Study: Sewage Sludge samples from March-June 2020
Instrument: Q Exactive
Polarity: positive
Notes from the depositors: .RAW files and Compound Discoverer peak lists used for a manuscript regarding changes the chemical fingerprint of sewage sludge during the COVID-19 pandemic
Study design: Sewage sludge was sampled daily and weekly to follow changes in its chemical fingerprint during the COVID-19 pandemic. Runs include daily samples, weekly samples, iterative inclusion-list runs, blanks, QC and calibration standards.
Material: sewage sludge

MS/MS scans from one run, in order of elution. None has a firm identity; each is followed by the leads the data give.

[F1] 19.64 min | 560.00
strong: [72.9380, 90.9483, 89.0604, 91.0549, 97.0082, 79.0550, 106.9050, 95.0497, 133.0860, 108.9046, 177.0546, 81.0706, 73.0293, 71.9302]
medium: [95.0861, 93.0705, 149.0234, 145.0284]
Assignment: Reads as inorganic or metal-containing ion. This scan alone may not settle the call.

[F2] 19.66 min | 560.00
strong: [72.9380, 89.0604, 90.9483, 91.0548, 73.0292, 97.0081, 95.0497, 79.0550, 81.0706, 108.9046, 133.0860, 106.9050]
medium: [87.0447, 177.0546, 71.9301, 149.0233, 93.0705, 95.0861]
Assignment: Reads as inorganic or metal-containing ion. This scan alone may not settle the call.

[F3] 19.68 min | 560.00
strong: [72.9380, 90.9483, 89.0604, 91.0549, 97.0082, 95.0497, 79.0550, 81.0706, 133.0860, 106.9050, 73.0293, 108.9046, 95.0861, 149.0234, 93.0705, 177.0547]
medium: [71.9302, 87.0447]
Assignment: Reads as inorganic or metal-containing ion. This scan alone may not settle the call.

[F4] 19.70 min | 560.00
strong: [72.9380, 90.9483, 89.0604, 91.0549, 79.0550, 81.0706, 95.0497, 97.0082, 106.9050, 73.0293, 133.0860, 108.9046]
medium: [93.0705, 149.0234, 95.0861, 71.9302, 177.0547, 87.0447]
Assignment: Reads as inorganic or metal-containing ion. This scan alone may not settle the call.

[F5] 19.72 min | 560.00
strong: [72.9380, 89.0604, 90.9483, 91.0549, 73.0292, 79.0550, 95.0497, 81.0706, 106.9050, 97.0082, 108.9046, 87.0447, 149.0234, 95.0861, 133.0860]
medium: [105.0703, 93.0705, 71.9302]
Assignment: Reads as inorganic or metal-containing ion. This scan alone may not settle the call.

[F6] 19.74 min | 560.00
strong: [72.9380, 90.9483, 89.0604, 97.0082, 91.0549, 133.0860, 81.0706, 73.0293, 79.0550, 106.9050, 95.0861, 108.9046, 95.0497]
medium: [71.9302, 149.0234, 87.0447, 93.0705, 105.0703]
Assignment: Reads as inorganic or metal-containing ion. This scan alone may not settle the call.

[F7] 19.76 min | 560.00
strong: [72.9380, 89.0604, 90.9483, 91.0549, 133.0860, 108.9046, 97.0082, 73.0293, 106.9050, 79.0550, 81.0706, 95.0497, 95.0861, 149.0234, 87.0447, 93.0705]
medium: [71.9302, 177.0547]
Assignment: Reads as inorganic or metal-containing ion. This scan alone may not settle the call.

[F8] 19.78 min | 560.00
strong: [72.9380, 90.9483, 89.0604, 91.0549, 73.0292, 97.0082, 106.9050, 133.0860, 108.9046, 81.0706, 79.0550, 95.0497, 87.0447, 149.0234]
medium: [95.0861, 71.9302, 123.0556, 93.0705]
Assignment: Reads as inorganic or metal-containing ion. This scan alone may not settle the call.

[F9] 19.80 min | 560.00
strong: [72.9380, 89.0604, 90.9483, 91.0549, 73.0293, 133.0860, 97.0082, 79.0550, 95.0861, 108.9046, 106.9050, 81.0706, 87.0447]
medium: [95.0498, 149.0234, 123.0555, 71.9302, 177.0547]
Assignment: Reads as inorganic or metal-containing ion. This scan alone may not settle the call.

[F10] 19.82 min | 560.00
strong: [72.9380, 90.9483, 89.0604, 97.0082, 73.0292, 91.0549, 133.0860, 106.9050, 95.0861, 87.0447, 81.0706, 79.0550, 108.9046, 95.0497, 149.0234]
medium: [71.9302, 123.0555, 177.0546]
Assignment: Reads as inorganic or metal-containing ion. This scan alone may not settle the call.

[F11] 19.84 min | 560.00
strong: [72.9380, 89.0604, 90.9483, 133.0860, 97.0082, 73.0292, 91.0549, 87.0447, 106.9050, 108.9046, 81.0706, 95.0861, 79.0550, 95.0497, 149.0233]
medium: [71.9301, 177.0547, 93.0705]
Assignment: Reads as inorganic or metal-containing ion. This scan alone may not settle the call.

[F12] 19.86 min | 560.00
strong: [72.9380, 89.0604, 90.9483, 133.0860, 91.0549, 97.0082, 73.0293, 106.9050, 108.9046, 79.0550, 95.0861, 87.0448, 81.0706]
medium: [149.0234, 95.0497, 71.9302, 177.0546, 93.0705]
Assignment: Reads as inorganic or metal-containing ion. This scan alone may not settle the call.

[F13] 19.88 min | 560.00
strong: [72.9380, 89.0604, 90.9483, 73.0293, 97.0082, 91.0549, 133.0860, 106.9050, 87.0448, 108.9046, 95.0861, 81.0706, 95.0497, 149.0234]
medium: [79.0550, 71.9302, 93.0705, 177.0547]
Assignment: Reads as inorganic or metal-containing ion. This scan alone may not settle the call.

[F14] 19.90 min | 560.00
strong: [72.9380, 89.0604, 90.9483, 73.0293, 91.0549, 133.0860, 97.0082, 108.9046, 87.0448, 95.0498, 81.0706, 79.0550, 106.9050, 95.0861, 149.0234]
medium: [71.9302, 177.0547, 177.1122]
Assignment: Reads as inorganic or metal-containing ion. This scan alone may not settle the call.

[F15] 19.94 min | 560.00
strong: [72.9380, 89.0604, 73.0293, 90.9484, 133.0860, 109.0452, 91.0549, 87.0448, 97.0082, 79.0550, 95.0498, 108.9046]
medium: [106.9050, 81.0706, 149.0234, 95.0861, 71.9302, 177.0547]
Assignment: Reads as inorganic or metal-containing ion. This scan alone may not settle the call.

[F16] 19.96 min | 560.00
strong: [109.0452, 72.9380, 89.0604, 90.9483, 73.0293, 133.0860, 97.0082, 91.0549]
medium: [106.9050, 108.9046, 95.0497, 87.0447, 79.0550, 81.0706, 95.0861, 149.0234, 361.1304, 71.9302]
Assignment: Reads as inorganic or metal-containing ion. This scan alone may not settle the call.

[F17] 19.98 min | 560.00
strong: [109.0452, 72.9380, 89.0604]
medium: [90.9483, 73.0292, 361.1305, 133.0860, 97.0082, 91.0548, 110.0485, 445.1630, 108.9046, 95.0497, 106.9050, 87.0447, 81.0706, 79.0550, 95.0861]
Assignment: Reads as inorganic or metal-containing ion. This scan alone may not settle the call.

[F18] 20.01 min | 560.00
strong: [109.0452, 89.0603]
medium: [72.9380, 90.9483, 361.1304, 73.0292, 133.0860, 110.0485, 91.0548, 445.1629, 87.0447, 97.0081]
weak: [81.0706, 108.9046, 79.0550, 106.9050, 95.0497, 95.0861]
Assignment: Reads as inorganic or metal-containing ion. This scan alone may not settle the call.

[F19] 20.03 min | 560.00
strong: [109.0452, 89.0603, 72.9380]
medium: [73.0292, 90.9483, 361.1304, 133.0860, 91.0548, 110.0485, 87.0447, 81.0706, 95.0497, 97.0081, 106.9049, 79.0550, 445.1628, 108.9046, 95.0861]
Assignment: Reads as inorganic or metal-containing ion. This scan alone may not settle the call.

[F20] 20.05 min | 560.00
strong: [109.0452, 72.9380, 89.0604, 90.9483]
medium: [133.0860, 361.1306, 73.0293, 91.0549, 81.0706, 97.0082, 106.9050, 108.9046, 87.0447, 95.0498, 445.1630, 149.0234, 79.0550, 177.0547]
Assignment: Reads as inorganic or metal-containing ion. This scan alone may not settle the call.

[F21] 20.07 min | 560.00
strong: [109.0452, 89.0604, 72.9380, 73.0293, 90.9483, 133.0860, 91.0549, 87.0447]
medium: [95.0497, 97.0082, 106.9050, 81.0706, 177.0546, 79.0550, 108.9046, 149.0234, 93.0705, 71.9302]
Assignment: Reads as inorganic or metal-containing ion. This scan alone may not settle the call.

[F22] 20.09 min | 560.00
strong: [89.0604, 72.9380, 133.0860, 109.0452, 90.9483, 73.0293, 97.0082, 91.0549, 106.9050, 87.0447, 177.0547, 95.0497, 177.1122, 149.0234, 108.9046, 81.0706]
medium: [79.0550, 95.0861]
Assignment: Reads as inorganic or metal-containing ion. This scan alone may not settle the call.

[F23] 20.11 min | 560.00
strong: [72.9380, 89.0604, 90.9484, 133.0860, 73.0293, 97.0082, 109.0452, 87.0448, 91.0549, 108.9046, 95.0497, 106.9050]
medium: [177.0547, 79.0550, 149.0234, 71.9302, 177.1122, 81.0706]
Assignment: Reads as inorganic or metal-containing ion. This scan alone may not settle the call.

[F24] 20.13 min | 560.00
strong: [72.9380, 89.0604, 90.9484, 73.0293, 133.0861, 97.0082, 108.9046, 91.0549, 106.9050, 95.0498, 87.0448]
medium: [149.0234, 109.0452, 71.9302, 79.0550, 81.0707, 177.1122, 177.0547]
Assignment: Reads as inorganic or metal-containing ion. This scan alone may not settle the call.

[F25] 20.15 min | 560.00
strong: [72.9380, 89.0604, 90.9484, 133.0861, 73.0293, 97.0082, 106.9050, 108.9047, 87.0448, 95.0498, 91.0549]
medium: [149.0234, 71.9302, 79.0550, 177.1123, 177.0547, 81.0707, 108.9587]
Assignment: Reads as inorganic or metal-containing ion. This scan alone may not settle the call.
